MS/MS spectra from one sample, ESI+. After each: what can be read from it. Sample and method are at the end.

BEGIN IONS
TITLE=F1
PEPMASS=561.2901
67.0551 37 C5H7+
79.0549 29 C6H7+
81.0706 29 C6H9+
83.0499 13 C5H7O+
91.0548 31 C7H7+
93.0705 26 C7H9+
95.0497 24 C6H7O+
95.0861 19 C7H11+
105.0704 25 C8H9+
107.0495 29 C7H7O+
107.0860 13 C8H11+
109.0652 14 C7H9O+
117.0704 15 C9H9+
119.0858 17 C9H11+
131.0858 14 C10H11+
133.1014 12 C10H13+
147.0805 14 C10H11O+
381.2273 100 C21H33O6+
END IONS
C27H45O12+; most likely C27H44O12 as [M+H]+. No structure assigned. CE 27.5.

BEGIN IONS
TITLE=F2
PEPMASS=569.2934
67.0549 1 C5H7+
81.0705 1 C6H9+
91.0547 1 C7H7+
109.1018 1 C8H13+
184.0732 1 C9H12O4+•
185.0417 1 C6H10NaO5+
201.0375 1 C6H10NaO6+
275.0750 1 C9H16NaO8+
331.0995 3
345.1155 1 C13H22NaO9+
373.1461 1
387.1656 1 C18H27O9+
407.2409 3 C21H36NaO6+
441.2098 3 C20H34NaO9+
443.2266 1 C20H36NaO9+
471.2195 2
499.2132 1
569.2933 100 C27H46NaO11+ precursor
END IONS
C27H46NaO11+; most likely C27H46O11 as [M+Na]+. No structure assigned. CE 27.5.

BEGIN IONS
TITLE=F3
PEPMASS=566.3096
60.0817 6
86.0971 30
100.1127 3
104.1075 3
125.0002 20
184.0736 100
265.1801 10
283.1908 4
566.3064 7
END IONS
Formula candidates: C26H49NO10P+, score 0.78; C31H45NNaO7+, score 0.18. Top candidate: [M+H]+ of C26H48NO10P. If C26H49NO10P+: peaks explained: 283.1908 C16H27O4+, 265.1801 C16H25O3+, 184.0736 C5H15NO4P+, 125.0002 C2H6O4P+, 86.0971 C5H12N+, 60.0817 C3H10N+. CE 27.5.

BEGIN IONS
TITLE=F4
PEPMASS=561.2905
55.0551 19 C4H7+
67.0551 20 C5H7+
69.0707 17 C5H9+
79.0549 25 C6H7+
81.0706 34 C6H9+
91.0548 21 C7H7+
93.0705 20 C7H9+
95.0496 16 C6H7O+
95.0860 15 C7H11+
105.0704 16 C8H9+
107.0497 17 C7H7O+
107.0860 16 C8H11+
119.0859 16 C9H11+
135.0804 20 C9H11O+
193.1222 23 C12H17O2+
289.1801 37 C18H25O3+
363.2160 21
381.2271 100 C21H33O6+
END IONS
C27H45O12+; most likely C27H44O12 as [M+H]+. No structure assigned. CE 27.5.

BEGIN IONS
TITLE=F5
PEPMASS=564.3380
67.0551 17 C5H7+
69.0707 11 C5H9+
79.0549 16 C6H7+
81.0706 52 C6H9+
83.0863 7 C6H11+
91.0548 16 C7H7+
93.0705 14 C7H9+
95.0860 13 C7H11+
105.0704 15 C8H9+
107.0859 11 C8H11+
109.0652 20 C7H9O+
119.0858 14 C9H11+
121.1014 8 C9H13+
133.1014 10 C10H13+
147.1170 13 C11H15+
275.2008 42 C18H27O2+
349.2375 100
367.2480 70 C21H35O5+
END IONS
C27H50NO11+; most likely C27H46O11 as [M+NH4]+. No structure assigned. CE 27.5.

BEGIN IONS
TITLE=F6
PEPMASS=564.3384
55.0552 21 C4H7+
67.0551 24 C5H7+
79.0550 29 C6H7+
81.0706 25 C6H9+
83.0863 17 C6H11+
91.0548 20 C7H7+
93.0705 21 C7H9+
97.1018 26 C7H13+
105.0704 22 C8H9+
107.0860 55 C8H11+
125.0964 28 C8H13O+
145.1014 19 C11H13+
189.1123 18 C9H17O4+
227.1280 33 C12H19O4+
257.1903 25 C18H25O+
275.2010 41 C18H27O2+
349.2375 100
367.2480 19 C21H35O5+
END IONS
C27H50NO11+; most likely C27H46O11 as [M+NH4]+. No structure assigned. CE 27.5.

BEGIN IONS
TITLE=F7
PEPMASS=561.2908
55.0551 11 C4H7+
57.0344 12 C3H5O+
67.0551 21 C5H7+
79.0549 22 C6H7+
81.0706 22 C6H9+
91.0549 23 C7H7+
93.0704 18 C7H9+
95.0498 18 C6H7O+
95.0861 16 C7H11+
105.0704 21 C8H9+
107.0496 27 C7H7O+
109.0652 11 C7H9O+
119.0859 13 C9H11+
131.0856 11 C10H11+
149.0235 70 C8H5O3+
150.0269 28
233.1534 13 C15H21O2+
381.2274 100 C21H33O6+
END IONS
C27H45O12+; most likely C27H44O12 as [M+H]+. No structure assigned. CE 27.5.

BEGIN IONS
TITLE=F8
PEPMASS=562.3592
55.0551 19 C4H7+
67.0551 50 C5H7+
79.0550 51 C6H7+
81.0706 59 C6H9+
91.0549 48 C7H7+
93.0705 64 C7H9+
95.0861 27 C7H11+
105.0704 49 C8H9+
107.0860 40 C8H11+
119.0859 39 C9H11+
121.1016 34 C9H13+
133.1013 34 C10H13+
135.1170 23 C10H15+
147.1170 28 C11H15+
149.1327 20 C11H17+
241.1950 20 C18H25+
259.2061 59 C18H27O+
351.2531 100 C21H35O4+
END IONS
C28H52NO10+; most likely C28H48O10 as [M+NH4]+. No structure assigned. CE 27.5.

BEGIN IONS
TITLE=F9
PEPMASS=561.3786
55.0551 27 C4H7+
67.0551 82 C5H7+
69.0707 35 C5H9+
79.0549 52 C6H7+
81.0706 100 C6H9+
91.0549 48 C7H7+
93.0705 56 C7H9+
95.0862 41 C7H11+
105.0704 41 C8H9+
107.0860 37 C8H11+
109.1015 24 C8H13+
119.0859 32 C9H11+
131.0857 23 C10H11+
133.1014 28 C10H13+
269.1750 31 C15H25O4+
275.2009 59 C18H27O2+
543.3691 47 C33H51O6+ (loss of H2O)
561.3804 47 C33H53O7+ precursor
END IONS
C33H53O7+; most likely C33H52O7 as [M+H]+. No structure assigned. CE 27.5.

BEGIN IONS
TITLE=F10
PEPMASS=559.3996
55.0551 29 C4H7+
67.0551 92 C5H7+
69.0708 20 C5H9+
79.0550 100 C6H7+
81.0707 79 C6H9+
91.0549 72 C7H7+
93.0705 94 C7H9+
95.0498 20 C6H7O+
95.0862 59 C7H11+
105.0704 57 C8H9+
107.0861 35 C8H11+
119.0860 31 C9H11+
147.1170 38 C11H15+
171.1169 26 C13H15+
207.1378 25 C13H19O2+
281.1750 76 C16H25O4+
335.2591 36 C21H35O3+
541.3901 76 C34H53O5+ (loss of H2O)
END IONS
Ion formula probably C34H55O6+. CE 27.5.

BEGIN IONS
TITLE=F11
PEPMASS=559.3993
55.0551 24 C4H7+
67.0551 87 C5H7+
69.0707 19 C5H9+
79.0549 100 C6H7+
81.0706 85 C6H9+
91.0548 69 C7H7+
93.0705 92 C7H9+
95.0497 19 C6H7O+
95.0861 53 C7H11+
105.0703 50 C8H9+
107.0860 32 C8H11+
119.0858 31 C9H11+
147.1169 39 C11H15+
171.1169 30 C13H15+
207.1383 25 C13H19O2+
281.1750 48 C16H25O4+
335.2581 52 C21H35O3+
541.3890 72 C34H53O5+ (loss of H2O)
END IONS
Ion formula probably C34H55O6+. CE 27.5.

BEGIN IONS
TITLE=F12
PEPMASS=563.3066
55.0552 30 C4H7+
67.0551 35 C5H7+
79.0550 36 C6H7+
81.0706 69 C6H9+
91.0549 23 C7H7+
93.0705 25 C7H9+
97.1018 27 C7H13+
105.0705 19 C8H9+
107.0860 21 C8H11+
119.0860 21 C9H11+
123.0807 23 C8H11O+
125.0964 25 C8H13O+
163.1120 19 C11H15O+
189.1123 21 C9H17O4+
273.1853 43 C18H25O2+
291.1957 100 C18H27O3+
365.2326 92 C21H33O5+
383.2434 49 C21H35O6+
END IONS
C27H47O12+; most likely C27H46O12 as [M+H]+. No structure assigned. CE 27.5.

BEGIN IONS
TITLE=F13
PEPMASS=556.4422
57.0708 58 C4H9+
69.0707 7 C5H9+
71.0864 45 C5H11+
85.1019 32 C6H13+
87.0446 7 C4H7O2+
89.0604 100 C4H9O2+
98.9848 9
99.1173 10 C7H15+
133.0861 65 C6H13O3+
155.0104 13
177.1124 32 C8H17O4+
221.1382 9 C10H21O5+
257.2473 8 C16H33O2+
301.2744 8 C18H37O3+
314.2763 8
371.2282 17 C16H35O9+
539.4166 27 C28H59O9+ (loss of NH3)
556.4388 8 C28H62NO9+ precursor
END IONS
[M+NH4]+ of C28H58O9; probably Octaethylene glycol monododecyl ether, CCCCCCCCCCCCOCCOCCOCCOCCOCCOCCOCCOCCO or a near isomer. Likely class: Organooxygen compounds. CE 27.5.
Structure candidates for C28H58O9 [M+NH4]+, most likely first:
  Octaethylene glycol monododecyl ether, CCCCCCCCCCCCOCCOCCOCCOCCOCCOCCOCCOCCO 72%
  something else 28%

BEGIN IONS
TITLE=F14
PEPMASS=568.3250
60.0816 6 C3H10N+
86.0971 31 C5H12N+
104.1074 6 C5H14NO+
125.0000 21 C2H6O4P+
184.0733 100 C5H15NO4P+
568.3244 10 C26H51NO10P+ precursor
END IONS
Tentatively the lipid PC 18:1;O2 (C26H50NO10P, [M+H]+). CE 27.5.

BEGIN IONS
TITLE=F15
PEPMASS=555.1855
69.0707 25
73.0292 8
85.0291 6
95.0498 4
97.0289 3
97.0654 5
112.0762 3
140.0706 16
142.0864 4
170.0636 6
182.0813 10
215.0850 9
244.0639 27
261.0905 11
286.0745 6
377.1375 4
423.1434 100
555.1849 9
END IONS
Losses from the precursor: C5H8O4 to 423.1434. Fragments with one fitting formula: 140.0706 C7H10NO2+, 85.0291 C4H5O2+. CE 27.5.

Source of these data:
Organism listed for the study: Begonia cucullata
MS platform: Q Exactive
Title: Reference metabolome of Begonia cucullata, several tissues, redundant spectra removed
